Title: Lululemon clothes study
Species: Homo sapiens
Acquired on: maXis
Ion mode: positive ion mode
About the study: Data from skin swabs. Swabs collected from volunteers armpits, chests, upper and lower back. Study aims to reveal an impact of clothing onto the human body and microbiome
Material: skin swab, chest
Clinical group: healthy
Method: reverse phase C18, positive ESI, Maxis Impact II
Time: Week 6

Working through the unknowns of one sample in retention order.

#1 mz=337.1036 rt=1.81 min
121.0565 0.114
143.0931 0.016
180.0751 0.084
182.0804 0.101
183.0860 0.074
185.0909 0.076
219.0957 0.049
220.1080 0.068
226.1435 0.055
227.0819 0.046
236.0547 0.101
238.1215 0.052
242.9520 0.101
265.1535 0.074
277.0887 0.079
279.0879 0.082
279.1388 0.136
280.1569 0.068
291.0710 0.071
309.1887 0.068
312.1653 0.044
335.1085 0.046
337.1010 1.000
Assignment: Best ion formula, uncertain: C18H18NaO5+. This ion alone may not settle the call.

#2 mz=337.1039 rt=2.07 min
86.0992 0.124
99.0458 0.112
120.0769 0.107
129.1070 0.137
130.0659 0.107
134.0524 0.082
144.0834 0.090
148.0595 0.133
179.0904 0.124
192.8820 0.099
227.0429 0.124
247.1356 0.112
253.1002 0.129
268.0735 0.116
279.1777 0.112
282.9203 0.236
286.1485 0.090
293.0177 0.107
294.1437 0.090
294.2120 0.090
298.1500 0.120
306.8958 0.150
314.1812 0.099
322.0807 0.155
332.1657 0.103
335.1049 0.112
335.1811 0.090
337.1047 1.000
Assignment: Best ion formula, uncertain: C18H18NaO5+. This ion alone may not settle the call.

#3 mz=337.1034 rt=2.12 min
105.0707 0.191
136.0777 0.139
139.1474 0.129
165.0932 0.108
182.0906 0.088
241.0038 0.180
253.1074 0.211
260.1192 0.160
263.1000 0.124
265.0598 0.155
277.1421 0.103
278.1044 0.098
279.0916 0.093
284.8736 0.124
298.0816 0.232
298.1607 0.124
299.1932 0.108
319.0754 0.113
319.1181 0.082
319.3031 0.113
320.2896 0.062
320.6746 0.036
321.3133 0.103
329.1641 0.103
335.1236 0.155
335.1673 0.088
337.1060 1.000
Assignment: Best ion formula, uncertain: C18H18NaO5+. This ion alone may not settle the call.

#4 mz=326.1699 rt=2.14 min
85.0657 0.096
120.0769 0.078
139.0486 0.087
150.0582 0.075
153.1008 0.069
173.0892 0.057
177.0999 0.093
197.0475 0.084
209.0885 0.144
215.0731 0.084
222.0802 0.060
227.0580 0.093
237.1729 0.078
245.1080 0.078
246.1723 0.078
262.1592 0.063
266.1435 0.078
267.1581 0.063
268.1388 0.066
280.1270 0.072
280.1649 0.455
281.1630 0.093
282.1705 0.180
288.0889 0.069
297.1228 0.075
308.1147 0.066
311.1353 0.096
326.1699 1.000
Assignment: Best ion formula, uncertain: C15H24N3O5+. A better scan would help confirm this.

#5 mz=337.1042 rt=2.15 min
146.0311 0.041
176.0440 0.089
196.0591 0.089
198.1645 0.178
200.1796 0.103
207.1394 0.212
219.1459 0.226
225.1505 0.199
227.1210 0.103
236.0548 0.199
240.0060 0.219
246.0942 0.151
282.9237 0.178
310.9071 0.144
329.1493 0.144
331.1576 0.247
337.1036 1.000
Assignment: Best ion formula, uncertain: C18H18NaO5+. This ion alone may not settle the call. Much of the strong signal is not assigned to this ion.

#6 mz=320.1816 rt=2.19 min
86.0974 0.177 "C5H12N+"
101.0997 0.201
110.1001 0.177
116.0695 0.195 "C5H10NO2+"
120.0660 0.177 "C4H10NO3+"
129.0618 0.311
146.0985 0.445
146.1177 1.000 "C7H16NO2+"
146.9446 0.165
147.0823 0.183 "C10H11O+"
147.1281 0.165
159.1121 0.232 "C7H15N2O2+"
173.1338 0.329
175.0714 0.860 "C6H11N2O4+"
183.1115 0.171 "C9H15N2O2+"
186.0758 0.159 "C8H12NO4+"
201.1232 0.152 "C9H17N2O3+"
214.0929 0.152
215.1374 0.372 "C10H19N2O3+"
233.0811 0.152
243.1293 0.165
258.0994 0.165
262.1303 0.171 "C11H20NO6+ (C2H6N2 lost)"
270.1448 0.445 "C12H20N3O4+ (CH6O2 lost)"
271.1455 0.232
289.1615 0.165
294.1712 0.195
320.1801 0.555 "C13H26N3O6+ (precursor)"
Assignment: Likely formula C13H25N3O6 ([M+H]+, ion C13H26N3O6+). A better scan would help confirm this.
Ranked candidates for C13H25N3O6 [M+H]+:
  17% COC(=O)C(CC(C)C)NC(=O)C(CO)NC(=O)C(N)CO (in silico)
  3% CCC(C)C(NC(=O)C(CO)NC(=O)C(N)CO)C(=O)OC (in silico)
  80% not listed

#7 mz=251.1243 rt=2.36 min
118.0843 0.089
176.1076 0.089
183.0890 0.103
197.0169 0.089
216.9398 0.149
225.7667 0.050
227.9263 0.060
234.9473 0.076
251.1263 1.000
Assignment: Best ion formula, uncertain: C12H20NaO4+. A better scan would help confirm this.

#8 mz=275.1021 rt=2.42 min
130.0660 0.201 "C9H8N+"
156.0792 0.338 "C11H10N+"
157.0838 0.201
158.1164 0.175
159.0926 1.000 "C10H11N2+"
169.0779 0.208 "C11H9N2+"
184.0782 0.675
185.0794 0.253
186.1166 0.247
192.0257 0.286
198.0580 0.162
202.0380 0.169
202.0847 0.624 "C12H12NO2+ (C2H3NO2 lost)"
212.0713 0.305 "C13H10NO2+ (CH5NO2 lost)"
213.0685 0.169 "C12H9N2O2+ (C2H6O2 lost)"
223.1380 0.247
231.0273 0.234
231.1164 0.331
239.1307 0.169
240.0338 0.195
240.0678 0.344 "C14H10NO3+ (H2O + NH3 lost)"
258.0354 0.188
258.0779 0.201 "C14H12NO4+ (NH3 lost)"
259.0345 0.169
259.0817 0.234
268.9286 0.169
273.1613 0.182
275.1042 0.682 "C14H15N2O4+ (precursor)"
Assignment: Likely formula C14H14N2O4 ([M+H]+, ion C14H15N2O4+). A better scan would help confirm this.
Ranked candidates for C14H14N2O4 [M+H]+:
  14% CC1(C(=O)O)NC(C(=O)O)Cc2c1[nH]c1ccccc21
  10% O=C(O)CC1NC(C(=O)O)Cc2c1[nH]c1ccccc21 (in silico)
  76% not listed

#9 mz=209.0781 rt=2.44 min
95.0499 0.092 "C6H7O+"
109.0620 0.111 "C5H10NaO+"
110.0751 0.138
149.0574 0.152 "C7H10NaO2+ (C2H4O2 lost)"
155.1035 0.088
157.1064 0.055
197.0086 0.028
209.0790 1.000 "C9H14NaO4+ (precursor)"
Assignment: Best ion formula, uncertain: C9H14NaO4+.
Ranked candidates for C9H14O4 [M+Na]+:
  11% 6-acetyloxy-4-methylhex-4-enoic acid, CC(=O)OCC=C(C)CCC(=O)O
  3% CC(=O)OCC1C(C(=O)O)C1(C)C
  86% not listed

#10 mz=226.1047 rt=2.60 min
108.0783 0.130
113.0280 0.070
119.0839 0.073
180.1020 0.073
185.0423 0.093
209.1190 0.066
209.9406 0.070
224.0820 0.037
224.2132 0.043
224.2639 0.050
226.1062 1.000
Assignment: Composition C9H17NNaO4+; not identified further. This ion alone may not settle the call.

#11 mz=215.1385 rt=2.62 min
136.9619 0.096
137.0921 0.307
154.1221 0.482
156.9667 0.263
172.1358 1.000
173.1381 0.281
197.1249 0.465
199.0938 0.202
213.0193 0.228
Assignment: Composition C10H19N2O3+; not identified further. A better scan would help confirm this.

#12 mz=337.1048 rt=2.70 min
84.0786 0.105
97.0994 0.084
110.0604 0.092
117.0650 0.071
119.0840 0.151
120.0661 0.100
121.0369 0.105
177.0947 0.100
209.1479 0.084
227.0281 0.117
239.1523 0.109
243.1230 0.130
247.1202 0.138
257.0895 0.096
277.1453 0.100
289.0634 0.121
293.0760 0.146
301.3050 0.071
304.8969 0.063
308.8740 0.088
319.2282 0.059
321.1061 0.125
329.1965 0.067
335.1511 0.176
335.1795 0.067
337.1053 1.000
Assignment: Best ion formula, uncertain: C18H18NaO5+. This ion alone may not settle the call.

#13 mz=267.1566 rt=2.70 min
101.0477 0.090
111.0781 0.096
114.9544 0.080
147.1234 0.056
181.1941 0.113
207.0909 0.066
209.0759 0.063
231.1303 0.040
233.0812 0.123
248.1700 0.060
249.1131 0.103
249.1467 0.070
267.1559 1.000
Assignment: Best ion formula, uncertain: C15H23O4+. A better scan would help confirm this.

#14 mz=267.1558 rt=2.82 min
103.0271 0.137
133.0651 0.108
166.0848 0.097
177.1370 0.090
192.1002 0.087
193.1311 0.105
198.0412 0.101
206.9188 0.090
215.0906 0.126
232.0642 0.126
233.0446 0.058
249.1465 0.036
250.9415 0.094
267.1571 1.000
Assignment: Best ion formula, uncertain: C15H23O4+. A better scan would help confirm this.

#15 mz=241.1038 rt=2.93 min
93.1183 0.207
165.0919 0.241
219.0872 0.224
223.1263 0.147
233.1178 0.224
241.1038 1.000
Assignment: Best ion formula, uncertain: C10H18NaO5+. This ion alone may not settle the call.

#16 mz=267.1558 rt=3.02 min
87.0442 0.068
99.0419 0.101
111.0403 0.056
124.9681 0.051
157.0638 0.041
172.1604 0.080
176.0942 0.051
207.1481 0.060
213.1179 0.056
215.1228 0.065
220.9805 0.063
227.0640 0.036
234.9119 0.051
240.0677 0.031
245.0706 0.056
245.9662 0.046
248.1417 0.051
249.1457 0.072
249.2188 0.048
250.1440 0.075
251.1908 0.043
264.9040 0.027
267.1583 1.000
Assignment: Best ion formula, uncertain: C15H23O4+. A better scan would help confirm this.

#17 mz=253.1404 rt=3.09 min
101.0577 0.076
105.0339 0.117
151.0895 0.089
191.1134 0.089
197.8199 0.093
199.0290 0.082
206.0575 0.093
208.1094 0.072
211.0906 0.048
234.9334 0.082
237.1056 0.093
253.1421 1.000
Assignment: Best ion formula, uncertain: C12H22NaO4+. A better scan would help confirm this.

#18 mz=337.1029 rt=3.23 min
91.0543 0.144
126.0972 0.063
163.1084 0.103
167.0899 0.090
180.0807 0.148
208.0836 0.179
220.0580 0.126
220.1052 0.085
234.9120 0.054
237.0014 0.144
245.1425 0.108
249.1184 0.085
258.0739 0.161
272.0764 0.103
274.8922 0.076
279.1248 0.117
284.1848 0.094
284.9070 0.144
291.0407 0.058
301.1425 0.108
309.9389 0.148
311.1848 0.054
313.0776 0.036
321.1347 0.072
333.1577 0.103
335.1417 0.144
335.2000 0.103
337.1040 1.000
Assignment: Best ion formula, uncertain: C18H18NaO5+. This ion alone may not settle the call.

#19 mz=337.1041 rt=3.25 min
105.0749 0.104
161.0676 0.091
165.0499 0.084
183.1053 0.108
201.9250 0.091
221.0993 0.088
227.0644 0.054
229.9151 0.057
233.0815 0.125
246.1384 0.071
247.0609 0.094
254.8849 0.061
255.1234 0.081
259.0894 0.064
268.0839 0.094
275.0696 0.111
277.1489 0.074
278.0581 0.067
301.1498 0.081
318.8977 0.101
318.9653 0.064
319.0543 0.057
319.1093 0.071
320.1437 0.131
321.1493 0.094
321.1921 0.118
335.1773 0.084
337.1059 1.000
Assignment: Best ion formula, uncertain: C18H18NaO5+. This ion alone may not settle the call.
